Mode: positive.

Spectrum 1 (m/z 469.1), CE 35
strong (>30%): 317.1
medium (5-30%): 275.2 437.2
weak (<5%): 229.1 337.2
Tentative composition C21H25O12+. This spectrum alone may not be enough to confirm it. It comes off at 26.9 min.

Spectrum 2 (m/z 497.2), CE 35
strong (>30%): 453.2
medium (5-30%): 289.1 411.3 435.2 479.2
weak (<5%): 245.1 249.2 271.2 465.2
Tentative composition C22H34NaO11+. This spectrum alone may not be enough to confirm it. It comes off at 28.7 min.

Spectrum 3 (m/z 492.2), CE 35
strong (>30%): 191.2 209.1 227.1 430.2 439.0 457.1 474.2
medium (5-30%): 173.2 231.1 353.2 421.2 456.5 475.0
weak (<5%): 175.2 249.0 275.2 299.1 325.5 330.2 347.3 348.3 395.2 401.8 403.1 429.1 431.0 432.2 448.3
Tentative composition C22H38NO11+. This spectrum alone may not be enough to confirm it. It comes off at 30.1 min.

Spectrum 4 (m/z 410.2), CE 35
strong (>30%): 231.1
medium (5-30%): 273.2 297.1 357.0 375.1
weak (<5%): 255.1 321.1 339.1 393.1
Tentative composition C20H28NO8+. This spectrum alone may not be enough to confirm it. It comes off at 32.7 min.

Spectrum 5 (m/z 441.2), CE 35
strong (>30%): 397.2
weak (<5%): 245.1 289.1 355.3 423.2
Tentative composition C19H30NaO10+. This spectrum alone may not be enough to confirm it. It comes off at 33.3 min.

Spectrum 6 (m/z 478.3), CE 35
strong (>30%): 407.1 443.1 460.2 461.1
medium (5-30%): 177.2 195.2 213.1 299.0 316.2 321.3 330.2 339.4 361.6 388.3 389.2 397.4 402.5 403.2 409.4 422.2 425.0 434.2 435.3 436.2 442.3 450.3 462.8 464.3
Tentative composition C26H40NO5S+. This spectrum alone may not be enough to confirm it. It comes off at 34.8 min.

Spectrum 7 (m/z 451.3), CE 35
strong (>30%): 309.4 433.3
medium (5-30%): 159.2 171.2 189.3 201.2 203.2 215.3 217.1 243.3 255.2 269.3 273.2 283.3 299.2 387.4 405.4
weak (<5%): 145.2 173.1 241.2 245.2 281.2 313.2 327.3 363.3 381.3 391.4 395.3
Tentative composition C30H43O3+. This spectrum alone may not be enough to confirm it. It comes off at 37.3 min.

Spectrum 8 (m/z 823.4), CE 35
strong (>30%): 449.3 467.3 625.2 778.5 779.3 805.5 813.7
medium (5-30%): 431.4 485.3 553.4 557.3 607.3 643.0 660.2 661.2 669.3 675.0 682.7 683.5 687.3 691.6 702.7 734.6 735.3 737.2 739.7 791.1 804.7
Tentative composition C42H63O16+. This spectrum alone may not be enough to confirm it. It comes off at 38.0 min.

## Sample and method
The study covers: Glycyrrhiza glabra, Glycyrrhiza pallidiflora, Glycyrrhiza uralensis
Acquired on: LTQ-FT (Thermo Fisher Scientific)
Run details: tissue: leaf; organism: Glycyrrhiza pallidiflora; isolate: KDRI2022_SE34_GP0001
Study: Comparison of leaf metabolits among Glycyrrhiza species
